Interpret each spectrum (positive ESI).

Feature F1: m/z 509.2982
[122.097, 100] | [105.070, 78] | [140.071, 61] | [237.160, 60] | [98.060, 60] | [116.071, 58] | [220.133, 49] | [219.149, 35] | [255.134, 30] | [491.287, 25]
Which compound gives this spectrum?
Small ions: 140.071 C7H10NO2+, 122.097 C8H12N+, 116.071 C5H10NO2+, 105.070 C8H9+, 98.060 C5H8NO+. Formula candidates: C25H41N4O7+ (score 0.36, explains 100%). It comes off at 158 s.

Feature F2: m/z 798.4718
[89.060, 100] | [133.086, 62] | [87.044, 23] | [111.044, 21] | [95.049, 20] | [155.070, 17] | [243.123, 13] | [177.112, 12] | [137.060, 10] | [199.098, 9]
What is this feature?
Small ions: 155.070 C8H11O3+, 137.060 C8H9O2+, 133.086 C6H13O3+, 111.044 C6H7O2+, 95.049 C6H7O+, 89.060 C4H9O2+, 87.044 C4H7O2+. Often a marker: 133.086 (polyethylene glycol unit), 89.060 (polyethylene glycol unit); isomers are possible. It comes off at 166 s.

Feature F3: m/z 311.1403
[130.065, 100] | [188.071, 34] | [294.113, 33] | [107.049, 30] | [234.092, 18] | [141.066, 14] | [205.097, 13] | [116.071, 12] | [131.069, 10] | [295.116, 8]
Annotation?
[M+H]+ of C18H18N2O3; a weak lead is O=C(O)C(Cc1c[nH]c2ccccc12)NCc1ccc(O)cc1 or something close to it. Estimated probability 0.52. It comes off at 159 s.
Possible structures for C18H18N2O3 [M+H]+ (probability): O=C(O)C(Cc1c[nH]c2ccccc12)NCc1ccc(O)cc1: 0.31 | none of these: 0.69
Peak formulas, by exact mass: 107.049: C7H7O+ | 116.071: C5H10NO2+ loss of C13H9NO | 130.065: C9H8N+ loss of C9H11NO3 | 141.066: C6H9N2O2+ loss of C12H10O | 188.071: C11H10NO2+ loss of C7H9NO | 205.097: C11H13N2O2+ loss of C7H6O | 234.092: C16H12NO+ loss of C2H7NO2 | 294.113: C18H16NO3+ loss of NH3

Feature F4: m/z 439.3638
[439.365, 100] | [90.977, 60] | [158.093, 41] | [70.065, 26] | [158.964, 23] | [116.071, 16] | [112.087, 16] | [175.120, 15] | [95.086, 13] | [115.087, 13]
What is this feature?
Ion C24H47N4O3+, likely [M+H]+ of C24H46N4O3; structure open. Class: Carboxylic acids and derivatives. Estimated probability 0.94. It comes off at 319 s.
Peak formulas, by exact mass: 70.065: C4H8N+ | 95.086: C7H11+ | 112.087: C5H10N3+ | 115.087: C5H11N2O+ | 116.071: C5H10NO2+ | 158.093: C6H12N3O2+ | 175.120: C6H15N4O2+ | 439.365: C24H47N4O3+ precursor

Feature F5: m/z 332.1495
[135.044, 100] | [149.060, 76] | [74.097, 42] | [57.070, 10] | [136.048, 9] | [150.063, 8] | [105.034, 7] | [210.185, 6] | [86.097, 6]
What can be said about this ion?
Tentative composition C18H22NO5+. Estimated probability 0.67. It comes off at 324 s.
Peak formulas, by exact mass: 57.070: C4H9+ | 105.034: C7H5O+ | 135.044: C8H7O2+ loss of C10H15NO3 | 149.060: C9H9O2+ loss of C9H13NO3

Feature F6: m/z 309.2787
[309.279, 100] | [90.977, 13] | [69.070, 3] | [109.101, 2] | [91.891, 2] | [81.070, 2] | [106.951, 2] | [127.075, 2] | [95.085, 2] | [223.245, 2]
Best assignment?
Tentative composition C20H37O2+. It comes off at 388 s.

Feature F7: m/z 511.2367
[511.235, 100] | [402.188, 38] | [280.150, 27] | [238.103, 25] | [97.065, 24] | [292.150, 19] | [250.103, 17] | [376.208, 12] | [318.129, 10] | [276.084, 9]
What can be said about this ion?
Small ions: 97.065 C6H9O+. It comes off at 336 s.

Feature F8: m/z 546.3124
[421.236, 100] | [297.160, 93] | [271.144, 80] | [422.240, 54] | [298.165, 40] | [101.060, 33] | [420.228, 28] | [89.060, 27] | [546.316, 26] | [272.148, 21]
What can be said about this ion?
Small ions: 101.060 C5H9O2+, 89.060 C4H9O2+. Often a marker: 89.060 (polyethylene glycol unit); isomers are possible. It comes off at 211 s.

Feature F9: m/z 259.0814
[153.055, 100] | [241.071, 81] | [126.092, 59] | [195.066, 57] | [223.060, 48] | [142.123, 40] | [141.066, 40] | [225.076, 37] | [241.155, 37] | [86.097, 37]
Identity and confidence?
Neutral losses: H2O to 241.071, 2 H2O to 223.060, CH2O2 + H2O to 195.066. Small ions: 153.055 C8H9O3+, 141.066 C6H9N2O2+. It comes off at 113 s.

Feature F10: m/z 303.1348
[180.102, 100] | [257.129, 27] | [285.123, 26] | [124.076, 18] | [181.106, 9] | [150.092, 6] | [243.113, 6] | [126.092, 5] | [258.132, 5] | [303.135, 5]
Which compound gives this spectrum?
Ion C16H19N2O4+, likely [M+H]+ of C16H18N2O4; structure open. Estimated probability 0.82. It comes off at 199 s.
Peak formulas, by exact mass: 124.076: C7H10NO+ loss of C9H9NO3 | 126.092: C7H12NO+ loss of C9H7NO3 | 150.092: C9H12NO+ loss of C7H7NO3 | 180.102: C10H14NO2+ loss of C6H5NO2 | 243.113: C14H15N2O2+ loss of C2H4O2 | 257.129: C15H17N2O2+ loss of CH2O2 | 285.123: C16H17N2O3+ loss of H2O | 303.135: C16H19N2O4+ precursor

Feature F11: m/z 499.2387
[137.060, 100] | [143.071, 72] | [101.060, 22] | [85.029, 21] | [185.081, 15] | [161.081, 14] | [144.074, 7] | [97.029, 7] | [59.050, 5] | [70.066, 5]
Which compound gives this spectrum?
Tentative composition C21H39O13+. This scan alone may not settle the call. Estimated probability 0.89. It comes off at 121 s.
Peak formulas, by exact mass: 59.050: C3H7O+ | 85.029: C4H5O2+ | 97.029: C5H5O2+ | 101.060: C5H9O2+ | 137.060: C8H9O2+ | 143.071: C7H11O3+ | 161.081: C7H13O4+ | 185.081: C9H13O4+

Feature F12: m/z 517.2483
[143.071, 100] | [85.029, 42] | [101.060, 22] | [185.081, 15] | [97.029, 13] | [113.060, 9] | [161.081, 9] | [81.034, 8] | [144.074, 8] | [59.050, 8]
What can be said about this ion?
Tentative composition C21H41O14+. This ion alone may not settle the call. Estimated probability 0.51. It comes off at 114 s.
Peak formulas, by exact mass: 59.050: C3H7O+ | 81.034: C5H5O+ | 85.029: C4H5O2+ | 97.029: C5H5O2+ | 101.060: C5H9O2+ | 113.060: C6H9O2+ | 143.071: C7H11O3+ | 161.081: C7H13O4+ | 185.081: C9H13O4+

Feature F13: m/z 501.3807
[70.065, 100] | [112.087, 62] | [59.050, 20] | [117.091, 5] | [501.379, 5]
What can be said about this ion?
Small ions: 112.087 C5H10N3+, 70.065 C4H8N+, 59.050 C3H7O+. Often a marker: 70.065 (proline immonium); isomers are possible. Formula candidates: C29H49N4O3+ (score 0.25, explains 91%). It comes off at 235 s.

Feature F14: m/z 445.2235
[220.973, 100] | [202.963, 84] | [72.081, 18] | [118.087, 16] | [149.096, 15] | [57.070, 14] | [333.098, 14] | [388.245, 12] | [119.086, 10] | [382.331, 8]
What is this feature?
[M+Na]+ of C20H38O7S, probably Docusate, CCCCC(CC)COC(=O)CC(C(=O)OCC(CC)CCCC)S(=O)(=O)O. Class: Fatty Acyls. Estimated probability 0.85. It comes off at 349 s.
Possible structures for C20H38O7S [M+Na]+ (probability): Docusate, CCCCC(CC)COC(=O)CC(C(=O)OCC(CC)CCCC)S(=O)(=O)O: 0.85 | none of these: 0.15
Peak formulas, by exact mass: 57.070: C4H9+ (piece *CCCC) | 119.086: C9H11+ | 149.096: C10H13O+ | 202.963: C4H4NaO6S+ | 220.973: C4H6NaO7S+ | 333.098: C12H22NaO7S+ loss of C8H16

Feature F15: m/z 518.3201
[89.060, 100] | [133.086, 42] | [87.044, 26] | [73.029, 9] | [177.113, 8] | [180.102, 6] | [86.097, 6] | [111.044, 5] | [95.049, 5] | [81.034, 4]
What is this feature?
Small ions: 133.086 C6H13O3+, 111.044 C6H7O2+, 95.049 C6H7O+, 89.060 C4H9O2+, 87.044 C4H7O2+, 86.097 C5H12N+, 73.029 C3H5O2+. Often a marker: 133.086 (polyethylene glycol unit), 89.060 (polyethylene glycol unit); isomers are possible. It comes off at 186 s.

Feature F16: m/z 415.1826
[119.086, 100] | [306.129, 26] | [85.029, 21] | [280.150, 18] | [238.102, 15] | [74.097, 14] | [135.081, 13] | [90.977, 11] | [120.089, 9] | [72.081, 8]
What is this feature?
Small ions: 135.081 C9H11O+, 119.086 C9H11+, 85.029 C4H5O2+, 74.097 C4H12N+, 72.081 C4H10N+. Formula candidates: C17H27N4O8+ (score 0.14, explains 68%). It comes off at 341 s.

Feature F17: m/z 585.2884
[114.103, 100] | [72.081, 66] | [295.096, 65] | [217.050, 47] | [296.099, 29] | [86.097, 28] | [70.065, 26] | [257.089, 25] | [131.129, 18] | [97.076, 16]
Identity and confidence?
Small ions: 131.129 C5H15N4+, 114.103 C5H12N3+, 97.076 C5H9N2+, 86.097 C5H12N+, 72.081 C4H10N+, 70.065 C4H8N+. Often a marker: 70.065 (proline immonium); isomers are possible. Formula candidates: C25H41N6O10+ (score 0.13, explains 89%). It comes off at 167 s.

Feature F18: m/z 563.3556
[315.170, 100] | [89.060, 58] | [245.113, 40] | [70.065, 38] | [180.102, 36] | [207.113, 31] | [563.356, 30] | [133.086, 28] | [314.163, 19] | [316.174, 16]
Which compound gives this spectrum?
Small ions: 133.086 C6H13O3+, 89.060 C4H9O2+, 70.065 C4H8N+. Often a marker: 133.086 (polyethylene glycol unit), 89.060 (polyethylene glycol unit), 70.065 (proline immonium); isomers are possible. It comes off at 212 s.

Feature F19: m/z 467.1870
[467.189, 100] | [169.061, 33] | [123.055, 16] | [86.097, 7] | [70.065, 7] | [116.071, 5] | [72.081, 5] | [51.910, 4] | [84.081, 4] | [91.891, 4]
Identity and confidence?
Small ions: 169.061 C7H9N2O3+, 123.055 C6H7N2O+, 116.071 C5H10NO2+, 86.097 C5H12N+, 84.081 C5H10N+, 72.081 C4H10N+, 70.065 C4H8N+. Often a marker: 86.097 (leucine or isoleucine immonium), 70.065 (proline immonium); isomers are possible. It comes off at 151 s.

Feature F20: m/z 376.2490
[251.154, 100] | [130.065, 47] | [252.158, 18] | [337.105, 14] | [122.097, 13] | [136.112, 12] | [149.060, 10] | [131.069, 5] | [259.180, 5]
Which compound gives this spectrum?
Tentative composition C22H34NO4+. This scan alone may not settle the call. Much of the strong signal is not assigned to this ion. It comes off at 310 s.

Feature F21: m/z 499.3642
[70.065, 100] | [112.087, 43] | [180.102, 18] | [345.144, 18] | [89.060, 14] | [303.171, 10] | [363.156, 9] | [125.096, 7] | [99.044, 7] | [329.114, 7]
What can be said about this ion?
Small ions: 125.096 C8H13O+, 112.087 C5H10N3+, 99.044 C5H7O2+, 89.060 C4H9O2+, 70.065 C4H8N+. Often a marker: 70.065 (proline immonium); isomers are possible. Formula candidates: C29H47N4O3+ (score 0.14, explains 78%). It comes off at 224 s.

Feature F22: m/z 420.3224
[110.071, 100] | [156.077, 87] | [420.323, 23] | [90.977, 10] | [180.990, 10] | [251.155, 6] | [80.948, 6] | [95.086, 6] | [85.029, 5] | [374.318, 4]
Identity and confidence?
A weak lead: FA 18:1 amide of histidine, C24H41N3O3, [M+H]+. Estimated probability 0.52. It comes off at 311 s.
Peak formulas, by exact mass: 85.029: C4H5O2+ | 95.086: C7H11+ | 110.071: C5H8N3+ | 156.077: C6H10N3O2+ | 374.318: C23H40N3O+ loss of CH2O2 | 420.323: C24H42N3O3+ precursor

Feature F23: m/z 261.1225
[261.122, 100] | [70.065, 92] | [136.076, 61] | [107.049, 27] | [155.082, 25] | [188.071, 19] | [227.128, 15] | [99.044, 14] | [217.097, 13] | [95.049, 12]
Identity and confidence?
[M+H]+ of C14H16N2O3; a weak lead is cyclo(tyrosyl-prolyl), O=C1NC(Cc2ccc(O)cc2)C(=O)N2CCCC12 or something close to it. This scan alone may not settle the call. Estimated probability 0.66. It comes off at 97 s.
Possible structures for C14H16N2O3 [M+H]+ (probability): cyclo(tyrosyl-prolyl), O=C1NC(Cc2ccc(O)cc2)C(=O)N2CCCC12: 0.66 | O=C1NC2CCCN(C2=O)C1Cc1ccc(O)cc1: 0.04 | none of these: 0.30
Peak formulas, by exact mass: 70.065: C4H8N+ loss of C10H9NO3 | 95.049: C6H7O+ loss of C8H10N2O2 | 99.044: C5H7O2+ loss of C9H10N2O | 107.049: C7H7O+ loss of C7H10N2O2 | 136.076: C8H10NO+ loss of C6H7NO2 | 155.082: C7H11N2O2+ loss of C7H6O | 188.071: C11H10NO2+ loss of C3H7NO | 217.097: C12H13N2O2+ loss of C2H4O | 261.122: C14H17N2O3+ precursor

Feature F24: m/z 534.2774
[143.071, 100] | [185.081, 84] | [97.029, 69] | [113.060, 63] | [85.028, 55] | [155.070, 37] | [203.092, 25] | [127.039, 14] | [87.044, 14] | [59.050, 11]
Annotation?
Small ions: 155.070 C8H11O3+, 143.071 C7H11O3+, 127.039 C6H7O3+, 113.060 C6H9O2+, 97.029 C5H5O2+, 87.044 C4H7O2+, 85.028 C4H5O2+, 59.050 C3H7O+. It comes off at 80 s.

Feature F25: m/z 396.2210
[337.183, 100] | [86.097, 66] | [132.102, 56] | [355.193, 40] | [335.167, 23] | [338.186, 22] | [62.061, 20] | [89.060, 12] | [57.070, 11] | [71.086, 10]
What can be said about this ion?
Formula candidates: C21H34NO4S+ (score 0.89, explains 82%). Top candidate: [M+H]+ of C21H33NO4S. Assuming C21H34NO4S+: fragment formulas: 355.193 C19H31O4S+, 337.183 C19H29O3S+, 335.167 C19H27O3S+, 132.102 C6H14NO2+, 86.097 C5H12N+, 71.086 C5H11+, 62.061 C2H8NO+, 57.070 C4H9+. It comes off at 360 s.

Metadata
Organism or sample type: Homo sapiens
Instrument: Q Exactive
Study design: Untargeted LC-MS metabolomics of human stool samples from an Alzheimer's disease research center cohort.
Run details: material: stool
Data set: U19 Stanford ADRC Samples
Keywords: metabolomics, stool samples
Repository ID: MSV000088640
